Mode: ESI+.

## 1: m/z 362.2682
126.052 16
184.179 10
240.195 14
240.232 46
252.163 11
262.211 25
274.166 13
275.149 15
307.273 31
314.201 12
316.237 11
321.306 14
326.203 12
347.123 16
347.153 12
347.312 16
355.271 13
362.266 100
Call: Best ion formula, uncertain: C22H36NO3+. A better scan would help confirm this. Much of the strong signal is not assigned to this ion. Eluted at 4.9 min.

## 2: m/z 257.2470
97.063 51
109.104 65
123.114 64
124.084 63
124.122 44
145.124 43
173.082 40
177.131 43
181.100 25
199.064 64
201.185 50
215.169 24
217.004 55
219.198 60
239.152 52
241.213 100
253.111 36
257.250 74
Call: Best ion formula, uncertain: C16H33O2+. Much of the strong signal is not assigned to this ion. Eluted at 4.4 min.

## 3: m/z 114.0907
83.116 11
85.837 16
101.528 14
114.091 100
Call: The ion is C6H12NO+. A better scan would help confirm this. Eluted at 4.5 min.

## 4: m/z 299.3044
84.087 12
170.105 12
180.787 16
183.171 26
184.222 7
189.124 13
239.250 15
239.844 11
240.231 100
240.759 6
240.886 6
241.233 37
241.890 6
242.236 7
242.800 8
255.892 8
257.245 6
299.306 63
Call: Best ion formula, uncertain: C18H39N2O+. A better scan would help confirm this. Eluted at 5.1 min.

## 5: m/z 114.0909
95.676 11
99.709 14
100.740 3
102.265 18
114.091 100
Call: The ion is C6H12NO+. A better scan would help confirm this. Eluted at 4.6 min.

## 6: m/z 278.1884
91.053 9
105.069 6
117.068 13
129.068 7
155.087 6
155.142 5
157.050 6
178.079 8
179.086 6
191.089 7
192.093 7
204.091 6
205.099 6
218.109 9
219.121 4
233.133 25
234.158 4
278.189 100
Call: Best ion formula, uncertain: C20H24N+. Eluted at 4.7 min.

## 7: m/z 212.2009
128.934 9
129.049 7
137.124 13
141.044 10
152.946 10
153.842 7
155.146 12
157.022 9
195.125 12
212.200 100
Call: Best ion formula, uncertain: C13H26NO+. A better scan would help confirm this. Eluted at 4.2 min.

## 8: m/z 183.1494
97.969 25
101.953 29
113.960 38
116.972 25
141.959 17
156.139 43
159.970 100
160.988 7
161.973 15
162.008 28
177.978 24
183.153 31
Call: The ion is C10H19N2O+. A better scan would help confirm this. Much of the strong signal is not assigned to this ion. Eluted at 4.2 min.

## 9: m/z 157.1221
75.072 11
81.070 8 C6H9+
82.077 9
85.061 6
93.070 16 C7H9+
95.084 7
97.059 16
97.100 12 C7H13+
98.104 5
102.092 7
111.114 12
119.034 9
121.099 17
138.985 6
139.081 9
139.111 100 C9H15O+
140.113 7
157.123 42 precursor
Call: C9H17O2+; most likely C9H16O2 as [M+H]+. No structure assigned. A better scan would help confirm this. Confidence 0.78. Eluted at 4.7 min.

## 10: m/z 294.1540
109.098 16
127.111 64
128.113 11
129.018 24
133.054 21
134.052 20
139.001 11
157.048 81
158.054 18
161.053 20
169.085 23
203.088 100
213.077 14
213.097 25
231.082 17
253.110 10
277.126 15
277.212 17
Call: Best ion formula, uncertain: C12H24NO7+. Much of the strong signal is not assigned to this ion. Eluted at 4.0 min.

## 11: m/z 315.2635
127.135 4
145.124 3
148.991 3
155.143 5 C10H19O+
169.192 2
171.139 2
184.104 3
207.800 2
211.149 3
212.201 100 C13H26NO+
212.246 4
213.204 21
213.233 3
214.205 2
235.050 2
257.144 2
297.136 4
315.265 26 precursor
Call: Tentatively 2-[3-(decanoylamino)propyl-dimethylazaniumyl]acetate, CCCCCCCCCC(=O)NCCC[N+](C)(C)CC(=O)[O-] (C17H34N2O3, [M+H]+). A better scan would help confirm this. Confidence 0.61. Eluted at 4.2 min.
Possible structures for C17H34N2O3 [M+H]+ (probability): 2-[3-(decanoylamino)propyl-dimethylazaniumyl]acetate, CCCCCCCCCC(=O)NCCC[N+](C)(C)CC(=O)[O-] (0.61) | none of these (0.39)

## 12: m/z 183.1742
81.066 20
81.962 12
83.084 27 C6H11+
85.101 34 C6H13+
95.086 100 C7H11+
96.087 11
97.101 15 C7H13+
97.966 8
99.115 14
109.099 53
111.107 12
113.129 9
113.966 10
123.118 20
156.141 12
159.970 9
165.165 13 C12H21+
183.175 42 precursor
Call: Best ion formula, uncertain: C12H23O+. A better scan would help confirm this. Confidence 0.77. Eluted at 4.9 min.
Possible structures for C12H22O [M+H]+ (probability): Geosmin, CC1CCCC2(C)CCCCC12O (0.17) | linalyl ethyl ether, C=CC(C)(CCC=C(C)C)OCC (0.05) | 1-Ethoxy-p-menth-2-ene, CCOC1(C)C=CC(C(C)C)CC1 (0.03) | none of these (0.75)

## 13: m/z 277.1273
84.081 6
87.008 6 C3H3O3+
115.039 8 C5H7O3+
115.060 8
117.064 7
129.018 7 C5H5O4+
139.003 10
148.987 32
150.985 8
157.049 100 C7H9O4+
159.051 7
166.998 6
190.958 7
201.185 8
203.091 22 C9H15O5+
204.099 14
232.094 7
257.006 7
Call: Tentatively Triethyl citrate, CCOC(=O)CC(O)(CC(=O)OCC)C(=O)OCC (C12H20O7, [M+H]+). Class: Carboxylic acids and derivatives. Confidence 0.62. Eluted at 4.0 min.
Possible structures for C12H20O7 [M+H]+ (probability): Triethyl citrate, CCOC(=O)CC(O)(CC(=O)OCC)C(=O)OCC (0.62) | none of these (0.38)

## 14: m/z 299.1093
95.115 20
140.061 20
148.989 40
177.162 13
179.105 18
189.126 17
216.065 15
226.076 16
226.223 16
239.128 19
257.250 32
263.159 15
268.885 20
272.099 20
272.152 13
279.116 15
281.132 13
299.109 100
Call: The ion is C12H20NaO7+. Another ion of the same compound would help confirm this. Eluted at 4.5 min.

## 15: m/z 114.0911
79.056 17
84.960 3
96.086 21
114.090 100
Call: Best ion formula, uncertain: C6H12NO+. Eluted at 4.4 min.

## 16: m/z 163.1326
83.049 22 C5H7O+
89.061 26 C4H9O2+
97.989 8
109.104 12
133.046 18
140.014 11
142.070 12
142.965 3
143.996 11
144.839 12
145.122 100 C8H17O2+
145.143 17
145.170 3
146.007 10
146.128 16
157.032 14
163.131 24 precursor
Call: Best ion formula, uncertain: C8H19O3+. Confidence 0.72. Eluted at 4.8 min.

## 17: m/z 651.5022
126.052 5
187.798 2
212.202 12 C13H26NO+
213.204 4
234.183 22
235.190 2
271.274 4
276.220 3
279.243 20
280.243 6
293.277 3
334.231 4 C15H32N3O5+
335.707 2
337.248 100
338.249 17
491.377 4
648.987 3
651.502 81 precursor
Call: Best ion formula, uncertain: C34H68N4NaO6+. Class: Carboxylic acids and derivatives. Confidence 0.76. Eluted at 4.2 min.

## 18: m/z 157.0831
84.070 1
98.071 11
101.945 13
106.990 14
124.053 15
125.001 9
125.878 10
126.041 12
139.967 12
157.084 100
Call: Best ion formula, uncertain: C6H14NaO3+. Another ion of the same compound would help confirm this. Eluted at 4.1 min.

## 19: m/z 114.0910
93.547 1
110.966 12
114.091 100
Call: Best ion formula, uncertain: C6H12NO+. A better scan would help confirm this. Eluted at 4.7 min.

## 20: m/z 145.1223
83.049 2 C5H7O+
84.961 2
87.044 4 C4H7O2+
89.059 40
97.099 5
101.060 7 C5H9O2+
103.076 22 C5H11O2+
104.045 2
104.080 2
109.103 3
117.090 2 C6H13O2+
122.019 2
125.094 3
127.109 3
128.024 2
132.970 2
134.036 3
145.122 100 precursor
Call: C8H17O2+; most likely C8H16O2 as [M+H]+. No structure assigned. Confidence 0.89. Eluted at 4.8 min.
Possible structures for C8H16O2 [M+H]+ (probability): octanoate, CCCCCCCC(=O)O (0.31) | Methyl heptanoate, CCCCCCC(=O)OC (0.21) | Hexyl acetate, CCCCCCOC(C)=O (0.14) | none of these (0.34)

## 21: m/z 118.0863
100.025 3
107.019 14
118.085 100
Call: Best ion formula, uncertain: C5H12NO2+. A better scan would help confirm this. Eluted at 4.0 min.

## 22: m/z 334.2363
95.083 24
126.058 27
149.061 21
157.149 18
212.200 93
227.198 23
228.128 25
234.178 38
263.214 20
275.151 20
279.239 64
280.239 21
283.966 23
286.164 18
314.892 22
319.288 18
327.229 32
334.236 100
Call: Best ion formula, uncertain: C20H32NO3+. A better scan would help confirm this. Much of the strong signal is not assigned to this ion. Eluted at 4.2 min.

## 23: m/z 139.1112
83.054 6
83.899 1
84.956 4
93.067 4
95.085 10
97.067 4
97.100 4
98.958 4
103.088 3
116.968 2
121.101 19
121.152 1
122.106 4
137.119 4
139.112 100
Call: The ion is C9H15O+. Possibly formed in the source. Eluted at 4.7 min.

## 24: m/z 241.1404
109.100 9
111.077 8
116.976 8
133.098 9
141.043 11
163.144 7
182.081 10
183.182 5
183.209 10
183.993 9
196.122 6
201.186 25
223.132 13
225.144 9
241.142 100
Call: The ion is C11H22NaO4+. Another ion of the same compound would help confirm this. Eluted at 4.4 min.

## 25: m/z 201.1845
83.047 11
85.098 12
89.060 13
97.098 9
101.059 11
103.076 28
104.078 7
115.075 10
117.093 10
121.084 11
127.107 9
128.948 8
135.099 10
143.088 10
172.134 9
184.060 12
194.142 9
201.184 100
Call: C12H25O2+; most likely C12H24O2 as [M+H]+. No structure assigned. Eluted at 4.9 min.

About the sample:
Organism listed for the study: Homo sapiens
Mass spectrometer: maXis
Method: UPLC-Q-TOF maXis positive mode
Material: personal beauty product
Dataset: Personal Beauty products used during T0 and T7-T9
